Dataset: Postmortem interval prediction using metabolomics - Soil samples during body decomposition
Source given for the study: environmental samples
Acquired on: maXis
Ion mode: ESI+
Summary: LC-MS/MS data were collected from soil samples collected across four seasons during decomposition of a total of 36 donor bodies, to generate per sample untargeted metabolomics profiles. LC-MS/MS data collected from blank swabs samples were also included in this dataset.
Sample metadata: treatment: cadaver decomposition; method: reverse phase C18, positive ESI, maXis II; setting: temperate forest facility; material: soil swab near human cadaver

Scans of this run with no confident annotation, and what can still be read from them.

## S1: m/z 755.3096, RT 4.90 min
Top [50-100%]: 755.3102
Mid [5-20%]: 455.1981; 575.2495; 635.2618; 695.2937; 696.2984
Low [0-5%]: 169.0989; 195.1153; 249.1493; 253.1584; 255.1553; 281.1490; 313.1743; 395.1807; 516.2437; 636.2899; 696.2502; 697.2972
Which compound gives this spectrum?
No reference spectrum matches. No confident formula. Losses from the precursor: C2H4O2 to 695.2937, C6H12O6 to 575.2495.

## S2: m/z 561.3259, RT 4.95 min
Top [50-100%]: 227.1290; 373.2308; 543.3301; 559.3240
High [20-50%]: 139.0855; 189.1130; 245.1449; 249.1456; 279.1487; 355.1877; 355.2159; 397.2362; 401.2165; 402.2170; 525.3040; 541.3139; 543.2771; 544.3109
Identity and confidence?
Best ion formula, uncertain: C28H49O11+. This scan alone may not settle the call. Some main peaks are unassigned, so the spectrum may be mixed.

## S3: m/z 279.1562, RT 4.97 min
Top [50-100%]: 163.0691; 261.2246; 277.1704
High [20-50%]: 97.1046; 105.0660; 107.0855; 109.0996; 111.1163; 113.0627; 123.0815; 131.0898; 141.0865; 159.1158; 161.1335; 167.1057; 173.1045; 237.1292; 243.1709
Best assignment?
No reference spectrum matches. No confident formula. Low-mass fragments fit 111.1163 C8H15+.

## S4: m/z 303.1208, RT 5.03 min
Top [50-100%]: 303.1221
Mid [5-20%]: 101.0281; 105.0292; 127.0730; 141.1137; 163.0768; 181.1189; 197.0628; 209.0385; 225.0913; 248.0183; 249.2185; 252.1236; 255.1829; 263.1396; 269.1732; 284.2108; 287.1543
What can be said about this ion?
Best ion formula, uncertain: C17H19O5+. Another ion of the same compound would help confirm this.

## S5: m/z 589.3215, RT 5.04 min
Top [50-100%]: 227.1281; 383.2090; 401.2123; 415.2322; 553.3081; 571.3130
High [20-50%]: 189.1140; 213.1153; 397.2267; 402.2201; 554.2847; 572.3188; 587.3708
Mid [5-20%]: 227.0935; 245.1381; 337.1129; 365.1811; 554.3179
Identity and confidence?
Best ion formula, uncertain: C29H49O12+.
Fragment ions: m/z 189.1140 C9H17O4+ | m/z 227.0935 C11H15O5+ | m/z 227.1281 C12H19O4+ | m/z 245.1381 C12H21O5+ | m/z 337.1129 C13H21O10+ | m/z 365.1811 C16H29O9+ | m/z 383.2090 C20H31O7+ | m/z 401.2123 C20H33O8+ | m/z 415.2322 C21H35O8+ | m/z 571.3130 C29H47O11+ (H2O lost)

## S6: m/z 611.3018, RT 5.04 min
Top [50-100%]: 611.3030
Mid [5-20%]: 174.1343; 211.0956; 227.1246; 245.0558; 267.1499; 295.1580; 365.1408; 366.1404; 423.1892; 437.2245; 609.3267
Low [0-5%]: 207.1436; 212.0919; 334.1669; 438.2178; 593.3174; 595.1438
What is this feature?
Best ion formula, uncertain: C29H48NaO12+.
Fragment ions: m/z 227.1246 C10H20NaO4+ | m/z 423.1892 C18H31O11+ | m/z 611.3030 C29H48NaO12+ precursor

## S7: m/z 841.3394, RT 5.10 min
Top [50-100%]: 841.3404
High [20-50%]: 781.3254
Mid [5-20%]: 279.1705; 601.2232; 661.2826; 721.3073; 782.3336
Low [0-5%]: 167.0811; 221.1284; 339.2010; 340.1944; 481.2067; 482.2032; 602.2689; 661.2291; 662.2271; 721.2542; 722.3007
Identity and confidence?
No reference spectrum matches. No confident formula. Losses from the precursor: C2H4O2 to 781.3254, C6H12O6 to 661.2826.

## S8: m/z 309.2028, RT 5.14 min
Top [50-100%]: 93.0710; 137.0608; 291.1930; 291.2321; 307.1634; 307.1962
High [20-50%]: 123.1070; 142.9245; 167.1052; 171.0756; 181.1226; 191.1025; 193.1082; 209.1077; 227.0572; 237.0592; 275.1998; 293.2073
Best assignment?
Best ion formula, uncertain: C18H29O4+. This scan alone may not settle the call. Some main peaks are unassigned, so the spectrum may be mixed.

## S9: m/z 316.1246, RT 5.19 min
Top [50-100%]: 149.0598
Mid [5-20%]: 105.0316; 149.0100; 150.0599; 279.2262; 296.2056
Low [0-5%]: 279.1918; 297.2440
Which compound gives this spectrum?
C16H18N3O4+; most likely C16H17N3O4 as [M+H]+. No structure assigned. This scan alone may not settle the call. Confidence 0.74.
Fragment ions: m/z 149.0598 C9H9O2+

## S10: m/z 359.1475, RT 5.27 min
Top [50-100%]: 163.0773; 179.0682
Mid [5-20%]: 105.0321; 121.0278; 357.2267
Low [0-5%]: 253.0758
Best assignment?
Best ion formula, uncertain: C20H23O6+. This scan alone may not settle the call. Some main peaks are unassigned, so the spectrum may be mixed.

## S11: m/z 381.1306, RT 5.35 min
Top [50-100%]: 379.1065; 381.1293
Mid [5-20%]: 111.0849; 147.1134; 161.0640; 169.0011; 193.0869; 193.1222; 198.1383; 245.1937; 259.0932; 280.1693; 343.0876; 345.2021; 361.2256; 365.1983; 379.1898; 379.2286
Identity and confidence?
Best ion formula, uncertain: C20H22NaO6+. Another ion of the same compound would help confirm this.

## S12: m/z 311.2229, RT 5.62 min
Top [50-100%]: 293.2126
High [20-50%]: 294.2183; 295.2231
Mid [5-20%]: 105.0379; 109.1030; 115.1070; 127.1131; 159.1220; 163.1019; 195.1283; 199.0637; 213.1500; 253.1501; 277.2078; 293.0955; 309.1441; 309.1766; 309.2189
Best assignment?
C18H31O4+; most likely C18H30O4 as [M+H]+. No structure assigned. This scan alone may not settle the call. Confidence 0.80.
Fragment ions: m/z 109.1030 C8H13+ | m/z 127.1131 C8H15O+ | m/z 213.1500 C12H21O3+ (C6H10O lost) | m/z 293.2126 C18H29O3+ (H2O lost)

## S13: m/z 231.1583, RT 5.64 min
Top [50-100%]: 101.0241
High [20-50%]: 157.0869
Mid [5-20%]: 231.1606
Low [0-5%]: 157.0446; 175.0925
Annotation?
[M+H]+ of C12H22O4, probably Dibutyl succinate, CCCCOC(=O)CCC(=O)OCCCC. Confidence 0.82.
Chance of each structure for C12H22O4 [M+H]+: 0.82 Dibutyl succinate, CCCCOC(=O)CCC(=O)OCCCC | 0.18 other
Fragment ions: m/z 101.0241 C4H5O3+ | m/z 157.0869 C8H13O3+ (C4H10O lost) | m/z 231.1606 C12H23O4+ precursor

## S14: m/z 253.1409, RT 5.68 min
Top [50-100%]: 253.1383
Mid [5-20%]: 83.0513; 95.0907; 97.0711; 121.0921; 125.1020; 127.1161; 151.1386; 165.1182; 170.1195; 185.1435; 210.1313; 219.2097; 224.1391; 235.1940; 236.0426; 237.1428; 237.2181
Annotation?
Composition C12H22NaO4+; not identified further. Another ion of the same compound would help confirm this.

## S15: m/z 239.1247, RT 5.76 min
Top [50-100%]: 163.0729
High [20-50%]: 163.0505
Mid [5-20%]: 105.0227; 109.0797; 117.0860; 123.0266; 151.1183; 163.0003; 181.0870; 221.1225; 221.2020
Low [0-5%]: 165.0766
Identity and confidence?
Best ion formula, uncertain: C13H19O4+. This scan alone may not settle the call. Some main peaks are unassigned, so the spectrum may be mixed.

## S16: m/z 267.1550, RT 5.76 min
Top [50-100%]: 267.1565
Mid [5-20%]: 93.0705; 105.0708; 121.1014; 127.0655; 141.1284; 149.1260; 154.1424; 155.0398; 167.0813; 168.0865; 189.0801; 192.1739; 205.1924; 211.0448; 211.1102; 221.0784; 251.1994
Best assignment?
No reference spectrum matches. Formula candidates: C10H23N2O6+ (score 0.11, explains 37%). Low-mass fragments fit 93.0705 C7H9+.

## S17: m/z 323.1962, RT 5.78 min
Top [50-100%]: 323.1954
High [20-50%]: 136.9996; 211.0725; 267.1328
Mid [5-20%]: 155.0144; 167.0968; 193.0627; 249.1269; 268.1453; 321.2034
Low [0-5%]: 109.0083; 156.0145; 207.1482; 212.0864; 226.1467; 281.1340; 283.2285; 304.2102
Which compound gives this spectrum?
Best ion formula, uncertain: C15H32O5P+. Confidence 0.66.
Chance of each structure for C15H31O5P [M+H]+: 0.42 butyl 3-dibutoxyphosphorylpropanoate, CCCCOC(=O)CCP(=O)(OCCCC)OCCCC | 0.07 butyl 2-dibutoxyphosphorylpropanoate, CCCCOC(=O)C(C)P(=O)(OCCCC)OCCCC | 0.51 other
Fragment ions: m/z 136.9996 C3H6O4P+ | m/z 193.0627 C7H14O4P+ | m/z 211.0725 C7H16O5P+ | m/z 249.1269 C11H22O4P+ (C4H10O lost) | m/z 267.1328 C11H24O5P+ (C4H8 lost) | m/z 323.1954 C15H32O5P+ precursor

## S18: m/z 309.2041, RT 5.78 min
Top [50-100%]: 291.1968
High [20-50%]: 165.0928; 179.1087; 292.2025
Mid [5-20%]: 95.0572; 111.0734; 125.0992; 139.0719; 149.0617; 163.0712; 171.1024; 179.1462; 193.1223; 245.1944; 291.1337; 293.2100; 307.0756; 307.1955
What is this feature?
A weak lead: FA 18:4;O2, C18H28O4, [M+H]+. This scan alone may not settle the call. Confidence 0.61.
Fragment ions: m/z 165.0928 C10H13O2+ | m/z 171.1024 C9H15O3+ | m/z 193.1223 C12H17O2+ | m/z 291.1968 C18H27O3+ (H2O lost)

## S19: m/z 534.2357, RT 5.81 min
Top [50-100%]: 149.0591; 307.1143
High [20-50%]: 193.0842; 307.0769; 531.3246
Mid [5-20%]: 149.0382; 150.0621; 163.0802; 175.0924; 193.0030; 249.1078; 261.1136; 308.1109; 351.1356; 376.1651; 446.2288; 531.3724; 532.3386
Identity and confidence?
C27H36NO10+; most likely C27H32O10 as [M+NH4]+. No structure assigned. Class: Benzene and substituted derivatives. This scan alone may not settle the call. Confidence 0.88.
Chance of each structure for C27H32O10 [M+NH4]+: 0.16 O=C(CCCC(=O)OCCOCCOC(=O)c1ccccc1)OCCOCCOC(=O)c1ccccc1 (in silico) | 0.84 other
Fragment ions: m/z 149.0591 C9H9O2+ | m/z 193.0842 C11H13O3+ | m/z 261.1136 C15H17O4+ | m/z 307.1143 C16H19O6+ | m/z 308.1109 C15H18NO6+

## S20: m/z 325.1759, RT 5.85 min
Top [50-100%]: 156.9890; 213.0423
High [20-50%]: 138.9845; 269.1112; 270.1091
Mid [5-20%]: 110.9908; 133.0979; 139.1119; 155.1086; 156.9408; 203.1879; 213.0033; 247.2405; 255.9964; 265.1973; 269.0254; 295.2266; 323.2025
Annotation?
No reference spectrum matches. Formula candidates: C16H25N2O5+ (score 0.29, explains 33%).

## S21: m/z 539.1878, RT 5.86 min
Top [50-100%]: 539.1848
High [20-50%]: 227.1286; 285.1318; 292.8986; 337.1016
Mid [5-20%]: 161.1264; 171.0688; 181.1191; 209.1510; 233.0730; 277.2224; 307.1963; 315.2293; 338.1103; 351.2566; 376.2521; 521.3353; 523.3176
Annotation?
Best ion formula, uncertain: C27H32NaO10+. Another ion of the same compound would help confirm this.

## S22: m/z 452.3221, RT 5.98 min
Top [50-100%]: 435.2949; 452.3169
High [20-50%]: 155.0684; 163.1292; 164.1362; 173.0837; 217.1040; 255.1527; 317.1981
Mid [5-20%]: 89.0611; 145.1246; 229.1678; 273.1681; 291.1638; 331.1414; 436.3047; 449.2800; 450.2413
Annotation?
Best ion formula, uncertain: C22H46NO8+. Another ion of the same compound would help confirm this.

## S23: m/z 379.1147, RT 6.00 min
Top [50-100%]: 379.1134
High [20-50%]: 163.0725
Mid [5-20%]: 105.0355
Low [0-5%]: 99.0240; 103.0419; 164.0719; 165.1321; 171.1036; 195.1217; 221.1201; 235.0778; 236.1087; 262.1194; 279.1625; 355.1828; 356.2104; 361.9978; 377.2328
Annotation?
Best ion formula, uncertain: C20H20NaO6+. Confidence 0.58.
Fragment ions: m/z 163.0725 C8H12NaO2+ | m/z 235.0778 C16H11O2+ | m/z 379.1134 C20H20NaO6+ precursor

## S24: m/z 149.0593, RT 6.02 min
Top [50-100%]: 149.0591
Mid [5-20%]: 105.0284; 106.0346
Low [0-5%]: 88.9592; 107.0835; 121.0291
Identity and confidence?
Best ion formula, uncertain: C9H9O2+.

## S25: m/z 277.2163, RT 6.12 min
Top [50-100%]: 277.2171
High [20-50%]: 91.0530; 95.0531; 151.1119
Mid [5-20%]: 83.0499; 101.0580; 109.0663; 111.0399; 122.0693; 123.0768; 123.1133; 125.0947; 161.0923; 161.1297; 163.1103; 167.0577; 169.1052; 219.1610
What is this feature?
Best ion formula, uncertain: C18H29O2+.
